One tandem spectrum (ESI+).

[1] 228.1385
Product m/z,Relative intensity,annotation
67.055,5,
95.049,14,
108.053,5,
150.063,9,
153.091,5,
157.089,422,C11H11N+•
167.070,42,
168.074,182,
170.096,49,C12H12N+ (C3H6O lost)
178.058,5,
210.084,5,
210.130,5,
210.149,13,
213.116,28,
228.138,999,C15H18NO+ (precursor)
Result: C15H18NO+; most likely C15H17NO as [M+H]+. No structure assigned. Energy setting: 27.5.
Possible structures for C15H17NO [M+H]+ (probability): 0.36 2-propionyl-6-dimethylaminonaphthalene, CCC(=O)c1ccc2cc(N(C)C)ccc2c1 | 0.05 3-[methyl(naphthalen-1-yl)amino]butan-2-one, CC(=O)C(C)N(C)c1cccc2ccccc12 | 0.59 other

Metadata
Species named by the depositors: Selaginella moellendorffii
Mass spectrometer: Q Exactive
Dataset: Reference metabolome of Selaginella moellendorffii, several tissues, redundant spectra removed
